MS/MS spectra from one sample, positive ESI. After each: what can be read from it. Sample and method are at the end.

{"id": "F1", "selected_ion_mz": 363.2889, "peaks": [[55.0544, 6, "C4H7+"], [67.0543, 10, "C5H7+"], [69.0699, 10, "C5H9+"], [81.0699, 10, "C6H9+"], [83.0855, 6, "C6H11+"], [95.0856, 14, "C7H11+"], [109.0648, 19, "C7H9O+"], [123.0804, 55, "C8H11O+"], [179.1430, 76, "C12H19O+"], [363.2889, 100, "C23H39O3+ (precursor)"]]}
ID: Tentatively methyl 11-(3,4-dimethyl-5-pentylfuran-2-yl)undec-10-enoate, CCCCCc1oc(C=CCCCCCCCCC(=O)OC)c(C)c1C or a related isomer (C23H38O3, [M+H]+). Class: Fatty Acyls. (p = 0.57). tR 8.6 min.
Structure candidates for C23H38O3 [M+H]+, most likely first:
- methyl 11-(3,4-dimethyl-5-pentylfuran-2-yl)undec-10-enoate, CCCCCc1oc(C=CCCCCCCCCC(=O)OC)c(C)c1C 0.57
- other 0.43

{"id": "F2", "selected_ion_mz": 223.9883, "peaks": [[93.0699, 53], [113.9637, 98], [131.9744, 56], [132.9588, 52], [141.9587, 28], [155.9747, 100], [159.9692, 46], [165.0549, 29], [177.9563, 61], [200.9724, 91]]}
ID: Likely inorganic or metal-containing ion. (p = 0.80). tR 8.6 min.

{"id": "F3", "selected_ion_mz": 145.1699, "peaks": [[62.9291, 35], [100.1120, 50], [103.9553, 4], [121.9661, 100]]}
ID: Ion C8H21N2+, likely [M+H]+ of C8H20N2; structure open. Some main peaks are unassigned, so the spectrum may be mixed. tR 8.8 min.

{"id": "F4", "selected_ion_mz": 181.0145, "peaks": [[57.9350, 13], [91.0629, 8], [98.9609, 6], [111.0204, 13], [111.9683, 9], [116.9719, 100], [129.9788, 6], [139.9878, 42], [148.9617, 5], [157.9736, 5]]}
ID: Likely inorganic or metal-containing ion. (p = 0.80). tR 8.8 min.

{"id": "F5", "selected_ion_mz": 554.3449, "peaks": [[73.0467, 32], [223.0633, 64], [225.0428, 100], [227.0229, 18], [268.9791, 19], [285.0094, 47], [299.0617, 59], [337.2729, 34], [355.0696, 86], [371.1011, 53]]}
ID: Likely siloxane background ion. (p = 0.95). tR 8.8 min.

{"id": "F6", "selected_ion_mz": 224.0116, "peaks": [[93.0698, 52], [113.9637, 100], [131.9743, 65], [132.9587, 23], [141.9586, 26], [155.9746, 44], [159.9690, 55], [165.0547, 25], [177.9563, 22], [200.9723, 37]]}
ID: Likely inorganic or metal-containing ion. (p = 0.80). tR 8.9 min.

{"id": "F7", "selected_ion_mz": 494.3246, "charge_state": "1+", "peaks": [[67.0542, 25, "C5H7+"], [69.0699, 15, "C5H9+"], [81.0699, 30, "C6H9+"], [95.0855, 16, "C7H11+"], [112.9997, 79, "CH6O4P+"], [169.0261, 74, "C4H10O5P+"], [322.3463, 100, "C22H44N+"], [337.2726, 51, "C21H37O3+"], [340.3566, 29, "C22H46NO+"], [476.3488, 16]]}
ID: A weak lead: LPE 19:1, C24H48NO7P, [M+H]+. (p = 0.76). tR 8.9 min.

{"id": "F8", "selected_ion_mz": 494.3602, "peaks": [[67.0543, 25, "C5H7+"], [84.0807, 31, "C5H10N+"], [95.0857, 22, "C7H11+"], [112.9998, 69, "CH6O4P+"], [169.0261, 96, "C4H10O5P+"], [322.3466, 100, "C22H44N+"], [337.2734, 50], [340.3565, 44, "C22H46NO+"], [476.3505, 35, "C25H51NO5P+ loss of H2O"], [494.3614, 68, "C25H53NO6P+ (precursor)"]]}
ID: Probably LPE O-20:1, C25H52NO6P, as [M+H]+. (p = 0.76). tR 8.9 min.

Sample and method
Species: Mus musculus
Instrument: Q Exactive
Study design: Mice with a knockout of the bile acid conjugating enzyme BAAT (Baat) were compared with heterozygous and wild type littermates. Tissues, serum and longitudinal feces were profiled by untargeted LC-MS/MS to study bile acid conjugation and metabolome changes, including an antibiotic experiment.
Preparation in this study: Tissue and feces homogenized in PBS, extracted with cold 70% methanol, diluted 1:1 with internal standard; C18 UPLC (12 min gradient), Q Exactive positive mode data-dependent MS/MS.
Sample metadata: material: cecum; extract: 70% methanol
Project: BAAT knockout mouse metabolome
MassIVE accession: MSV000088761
